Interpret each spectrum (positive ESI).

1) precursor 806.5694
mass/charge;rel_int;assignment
806.570;35;C46H81NO8P+ precursor
804.540;2;
803.539;7;
802.538;6;
744.464;2;
743.457;1;
619.469;2;
185.076;7;
184.073;100;C5H15NO4P+
146.982;4;
124.999;6;C2H6O4P+
86.095;3;
Call: Ion C46H81NO8P+, likely [M+H]+ of C46H80NO8P; structure open. Class: Glycerophospholipids. A better scan would help confirm this. Confidence 0.88. Elutes at 14.4 min.

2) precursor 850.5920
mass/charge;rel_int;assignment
850.592;47;C46H86NNaO9P+ precursor
848.591;18;
834.602;9;
808.000;12;
794.514;5;
791.517;12;C43H77NaO9P+ (C3H9N lost)
725.546;9;
675.987;7;
673.510;6;
668.536;15;
667.526;48;
666.509;5;
665.514;19;C43H69O5+ (C3H17NNaO4P lost)
305.978;6;
184.073;100;
146.982;16;C2H5NaO4P+
125.000;12;
86.097;9;
Call: Best ion formula, uncertain: C46H86NNaO9P+. Confidence 0.58. Elutes at 14.5 min.

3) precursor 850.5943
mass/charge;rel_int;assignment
850.594;34;
848.591;17;
847.632;7;
835.591;6;
834.606;19;
808.004;25;
791.521;9;C45H76O9P+ (C3H9N lost)
668.523;26;
667.532;22;C46H69NO2+•
666.505;7;C35H73NO8P+ (C13H12O lost)
665.516;8;
428.289;6;
307.986;7;
305.976;13;
184.073;100;C5H15NO4P+
146.982;19;
125.000;8;C2H6O4P+
86.096;23;C5H12N+
Call: Likely the lipid PC 40:6;O (C48H84NO9P, [M+H]+). Confidence 0.74. Elutes at 14.5 min.

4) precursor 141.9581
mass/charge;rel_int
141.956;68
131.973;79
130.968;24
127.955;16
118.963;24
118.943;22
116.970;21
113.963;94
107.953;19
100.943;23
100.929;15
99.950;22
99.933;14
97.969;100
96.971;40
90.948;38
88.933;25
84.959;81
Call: Likely inorganic or metal-containing ion. Confidence 0.80. Elutes at 14.8 min.

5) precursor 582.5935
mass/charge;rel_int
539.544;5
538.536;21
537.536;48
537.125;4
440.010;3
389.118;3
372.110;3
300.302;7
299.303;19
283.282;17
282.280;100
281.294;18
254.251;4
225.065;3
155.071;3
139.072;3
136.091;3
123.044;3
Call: Best ion formula, uncertain: C36H76N3O2+. Elutes at 14.6 min.

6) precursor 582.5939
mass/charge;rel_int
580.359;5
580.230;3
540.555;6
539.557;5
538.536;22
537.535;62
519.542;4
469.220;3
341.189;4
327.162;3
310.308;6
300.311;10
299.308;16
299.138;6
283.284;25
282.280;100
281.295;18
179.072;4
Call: Best ion formula, uncertain: C36H76N3O2+. Elutes at 14.6 min.

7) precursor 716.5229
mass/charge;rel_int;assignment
716.516;8;C39H75NO8P+ precursor
714.383;8;
713.592;6;
713.370;7;
577.510;13;
576.511;61;C33H71NO4P+ (C6H4O4 lost)
575.507;100;
337.275;11;C24H35N+•
307.280;6;
282.287;9;
263.217;6;
239.236;7;C16H31O+
185.081;7;C9H13O4+
184.073;55;C5H15NO4P+
123.114;9;
109.102;6;
95.085;12;C7H11+
81.066;6;
Call: The ion is C39H75NO8P+. Confidence 0.99. Elutes at 14.5 min.

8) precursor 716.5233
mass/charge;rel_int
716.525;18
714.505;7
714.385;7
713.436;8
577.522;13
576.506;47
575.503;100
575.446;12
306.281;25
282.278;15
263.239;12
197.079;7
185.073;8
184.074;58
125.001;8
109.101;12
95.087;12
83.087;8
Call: The ion is C39H75NO8P+. Elutes at 14.5 min.

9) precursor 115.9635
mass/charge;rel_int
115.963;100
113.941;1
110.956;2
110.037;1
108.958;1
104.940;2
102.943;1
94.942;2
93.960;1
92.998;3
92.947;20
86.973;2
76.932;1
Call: Likely inorganic or metal-containing ion. Confidence 0.80. Elutes at 14.8 min.

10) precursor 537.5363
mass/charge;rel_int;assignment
537.537;44;C34H69N2O2+ precursor
535.492;3;
535.389;3;
535.317;2;
520.520;2;
489.811;2;
327.335;2;
311.964;2;
307.108;2;
300.309;2;
300.289;2;
299.308;7;
283.284;20;
283.116;2;
282.279;100;C18H36NO+
281.295;12;C18H37N2+
254.249;3;
237.111;2;
Call: Ion C34H69N2O2+, likely [M+H]+ of C34H68N2O2; structure open. A better scan would help confirm this. Confidence 0.77. Elutes at 14.5 min.
Ranked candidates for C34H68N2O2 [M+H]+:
- N-[2-(hexadecanoylamino)ethyl]hexadecanamide, CCCCCCCCCCCCCCCC(=O)NCCNC(=O)CCCCCCCCCCCCCCC, p=23%
- 2-hexyl-N-[2-(2-hexyldecanoylamino)ethyl]decanamide, CCCCCCCCC(CCCCCC)C(=O)NCCNC(=O)C(CCCCCC)CCCCCCCC, p=4%
- other, p=73%

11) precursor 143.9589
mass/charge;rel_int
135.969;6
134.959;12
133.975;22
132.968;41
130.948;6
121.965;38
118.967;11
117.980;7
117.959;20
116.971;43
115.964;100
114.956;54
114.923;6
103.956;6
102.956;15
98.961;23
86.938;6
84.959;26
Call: Likely inorganic or metal-containing ion. Confidence 0.80. Elutes at 14.7 min.

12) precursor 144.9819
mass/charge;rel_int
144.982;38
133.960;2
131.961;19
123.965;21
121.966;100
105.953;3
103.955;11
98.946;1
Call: Likely inorganic or metal-containing ion. Confidence 0.80. Elutes at 14.6 min.

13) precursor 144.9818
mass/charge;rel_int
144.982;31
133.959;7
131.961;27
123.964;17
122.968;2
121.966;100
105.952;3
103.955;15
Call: Likely inorganic or metal-containing ion. Confidence 0.80. Elutes at 14.6 min.

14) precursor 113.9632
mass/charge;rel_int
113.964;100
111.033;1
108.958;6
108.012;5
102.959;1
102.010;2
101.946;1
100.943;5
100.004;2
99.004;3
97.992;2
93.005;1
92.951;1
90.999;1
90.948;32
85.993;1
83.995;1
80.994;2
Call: Likely inorganic or metal-containing ion. Confidence 0.80. Elutes at 14.8 min.

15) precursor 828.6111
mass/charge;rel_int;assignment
826.599;2;
826.487;3;
825.488;4;
812.613;4;
811.606;13;C46H86NO8P+•
810.604;26;
809.587;3;
808.587;5;
769.470;1;
646.482;1;
645.488;3;
305.983;2;
185.076;4;
184.073;100;C5H15NO4P+
146.981;4;
124.999;7;C2H6O4P+
104.106;2;
86.096;2;
Call: Best ion formula, uncertain: C46H87NO9P+. Another ion of the same compound would help confirm this. Confidence 0.59. Elutes at 14.5 min.

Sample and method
Sample origin: Homo sapiens
Instrument: maXis 4G
Preparation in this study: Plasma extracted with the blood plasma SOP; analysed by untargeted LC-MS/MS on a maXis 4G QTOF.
Material: blood plasma
Clinical group: healthy
Dataset: Nobel twin study blood plasma
